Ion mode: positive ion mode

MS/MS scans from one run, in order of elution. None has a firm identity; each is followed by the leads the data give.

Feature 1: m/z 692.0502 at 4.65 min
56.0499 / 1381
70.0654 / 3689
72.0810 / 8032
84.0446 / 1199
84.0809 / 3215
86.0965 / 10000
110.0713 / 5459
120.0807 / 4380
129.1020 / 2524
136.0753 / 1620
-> Low-mass fragments fit 129.1020 C6H13N2O+, 120.0807 C8H10N+, 110.0713 C5H8N3+, 86.0965 C5H12N+, 84.0809 C5H10N+, 84.0446 C4H6NO+, 72.0810 C4H10N+, 70.0654 C4H8N+, 56.0499 C3H6N+. No confident formula. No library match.

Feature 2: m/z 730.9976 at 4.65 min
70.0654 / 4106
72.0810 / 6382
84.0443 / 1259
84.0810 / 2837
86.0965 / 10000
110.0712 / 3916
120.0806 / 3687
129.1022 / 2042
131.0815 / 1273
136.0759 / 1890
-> Low-mass fragments fit 136.0759 C8H10NO+, 131.0815 C5H11N2O2+, 129.1022 C6H13N2O+, 120.0806 C8H10N+, 110.0712 C5H8N3+, 86.0965 C5H12N+, 84.0810 C5H10N+, 84.0443 C4H6NO+, 72.0810 C4H10N+, 70.0654 C4H8N+. No confident formula. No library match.

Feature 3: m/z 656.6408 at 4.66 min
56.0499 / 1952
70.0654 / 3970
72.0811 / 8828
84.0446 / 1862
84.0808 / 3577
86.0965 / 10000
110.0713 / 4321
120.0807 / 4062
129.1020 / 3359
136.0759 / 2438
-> Low-mass fragments fit 136.0759 C8H10NO+, 129.1020 C6H13N2O+, 120.0807 C8H10N+, 110.0713 C5H8N3+, 86.0965 C5H12N+, 84.0808 C5H10N+, 84.0446 C4H6NO+, 72.0811 C4H10N+, 70.0654 C4H8N+, 56.0499 C3H6N+. No confident formula. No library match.

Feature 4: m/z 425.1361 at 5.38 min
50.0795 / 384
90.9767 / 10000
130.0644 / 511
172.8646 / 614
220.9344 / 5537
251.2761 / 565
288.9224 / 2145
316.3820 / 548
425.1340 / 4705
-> The ion is C22H26KO6+. This ion alone may not settle the call. Some main peaks are unassigned, so the spectrum may be mixed.

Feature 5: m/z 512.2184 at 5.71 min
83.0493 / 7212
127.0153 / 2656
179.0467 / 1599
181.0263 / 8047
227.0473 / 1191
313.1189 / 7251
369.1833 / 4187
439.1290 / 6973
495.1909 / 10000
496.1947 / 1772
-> Precursor loses NH3 to 495.1909. Low-mass fragments fit 83.0493 C5H7O+. Tentative formulas, best first: C25H35N3NaO5S+ 0.44. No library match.

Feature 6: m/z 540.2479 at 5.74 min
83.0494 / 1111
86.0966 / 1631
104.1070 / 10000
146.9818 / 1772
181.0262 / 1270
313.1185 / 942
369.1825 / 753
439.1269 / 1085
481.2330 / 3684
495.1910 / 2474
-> Precursor loses C2H7N to 495.1910. Low-mass fragments fit 104.1070 C5H14NO+, 86.0966 C5H12N+, 83.0494 C5H7O+. No confident formula. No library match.

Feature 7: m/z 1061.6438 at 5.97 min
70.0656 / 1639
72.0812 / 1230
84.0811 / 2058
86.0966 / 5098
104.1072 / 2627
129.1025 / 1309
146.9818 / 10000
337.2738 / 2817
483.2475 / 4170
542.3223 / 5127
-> Low-mass fragments fit 129.1025 C6H13N2O+, 104.1072 C5H14NO+, 86.0966 C5H12N+, 84.0811 C5H10N+, 72.0812 C4H10N+, 70.0656 C4H8N+. No confident formula. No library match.

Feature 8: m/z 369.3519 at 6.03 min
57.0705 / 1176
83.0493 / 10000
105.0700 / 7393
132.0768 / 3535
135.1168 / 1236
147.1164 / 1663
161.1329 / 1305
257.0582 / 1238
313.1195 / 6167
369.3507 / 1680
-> The ion is C27H45+. This scan alone may not settle the call. Some main peaks are unassigned, so the spectrum may be mixed.

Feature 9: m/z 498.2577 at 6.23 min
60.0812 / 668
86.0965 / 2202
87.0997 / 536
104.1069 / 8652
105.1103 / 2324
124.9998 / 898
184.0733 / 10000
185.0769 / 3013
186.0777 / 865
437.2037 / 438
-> Low-mass fragments fit 104.1069 C5H14NO+, 86.0965 C5H12N+, 60.0812 C3H10N+. No confident formula. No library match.

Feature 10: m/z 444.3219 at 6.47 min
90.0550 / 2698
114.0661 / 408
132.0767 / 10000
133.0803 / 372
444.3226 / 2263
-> Tentative formulas, best first: C26H42N3O3+ 0.76. The first would be C26H41N3O3 as [M+H]+. Assuming C26H42N3O3+: main product ions: 132.0767 C4H10N3O2+, 114.0661 C4H8N3O+, 90.0550 C3H8NO2+. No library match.

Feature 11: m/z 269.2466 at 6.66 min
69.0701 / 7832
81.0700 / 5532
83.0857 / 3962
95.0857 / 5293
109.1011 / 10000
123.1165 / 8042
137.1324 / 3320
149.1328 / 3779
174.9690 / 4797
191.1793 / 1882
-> C17H33O2+; most likely C17H32O2 as [M+H]+. No structure assigned.
Candidates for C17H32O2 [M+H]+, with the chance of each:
16% CC(O)CC1C(C)(O)CCC2C(C)(C)CCCC21C
84% not listed
Peaks:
69.0701 C5H9+
81.0700 C6H9+
83.0857 C6H11+
95.0857 C7H11+
109.1011 C8H13+
123.1165 C9H15+
137.1324 C10H17+
191.1793 C14H23+ (loss of C3H10O2)

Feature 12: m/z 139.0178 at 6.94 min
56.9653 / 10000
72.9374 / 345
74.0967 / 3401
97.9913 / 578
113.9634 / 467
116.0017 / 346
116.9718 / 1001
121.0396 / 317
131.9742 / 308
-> Reads as inorganic or metal-containing ion.

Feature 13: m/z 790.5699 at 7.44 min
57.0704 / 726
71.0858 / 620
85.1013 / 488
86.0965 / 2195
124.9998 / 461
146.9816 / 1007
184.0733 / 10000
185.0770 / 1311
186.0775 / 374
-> Tentative composition C44H82NNaO7P+.
Peaks:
57.0704 C4H9+
71.0858 C5H11+
85.1013 C6H13+
86.0965 C5H12N+
146.9816 C2H5NaO4P+

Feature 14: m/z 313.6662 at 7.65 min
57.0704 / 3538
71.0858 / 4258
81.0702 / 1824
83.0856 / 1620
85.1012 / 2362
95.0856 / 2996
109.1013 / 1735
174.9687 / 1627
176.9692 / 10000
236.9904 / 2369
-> Low-mass fragments fit 109.1013 C8H13+, 95.0856 C7H11+, 85.1012 C6H13+, 83.0856 C6H11+, 81.0702 C6H9+, 71.0858 C5H11+, 57.0704 C4H9+. No confident formula. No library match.

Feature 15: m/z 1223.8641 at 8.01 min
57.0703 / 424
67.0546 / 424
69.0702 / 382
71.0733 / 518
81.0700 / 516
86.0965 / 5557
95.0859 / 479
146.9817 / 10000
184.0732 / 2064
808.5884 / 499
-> Low-mass fragments fit 86.0965 C5H12N+, 81.0700 C6H9+. No confident formula. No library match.
